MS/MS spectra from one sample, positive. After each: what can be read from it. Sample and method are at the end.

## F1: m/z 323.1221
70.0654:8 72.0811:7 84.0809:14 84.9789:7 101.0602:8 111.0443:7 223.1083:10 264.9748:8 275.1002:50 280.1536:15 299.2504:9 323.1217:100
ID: Fragments with one fitting formula: 111.0443 C6H7O2+, 101.0602 C5H9O2+, 84.0809 C5H10N+, 72.0811 C4H10N+, 70.0654 C4H8N+. Commonly read as 84.0809 (lysine or pipecolate immonium), 70.0654 (proline immonium), though other structures fit. No formula scored well. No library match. It comes off at 35 s.

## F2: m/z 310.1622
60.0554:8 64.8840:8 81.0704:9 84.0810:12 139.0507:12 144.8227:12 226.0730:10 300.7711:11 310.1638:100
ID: Tentative composition C14H25NNaO5+. This scan alone may not settle the call. It comes off at 175 s.

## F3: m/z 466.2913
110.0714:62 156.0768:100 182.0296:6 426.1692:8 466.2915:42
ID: Tentative composition C24H40N3O6+. Another ion of the same compound would help confirm this. Confidence 0.70. It comes off at 210 s.
Peak formulas, by exact mass: 110.0714 C5H8N3+ | 156.0768 C6H10N3O2+ | 466.2915 precursor

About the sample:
Organism or sample type: Rattus
Mass spectrometer: Q Exactive
Preparation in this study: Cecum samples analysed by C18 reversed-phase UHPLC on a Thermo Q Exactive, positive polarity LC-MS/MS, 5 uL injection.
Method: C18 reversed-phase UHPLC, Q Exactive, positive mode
Material: cecum
Dataset: SEED - Rat Cecum
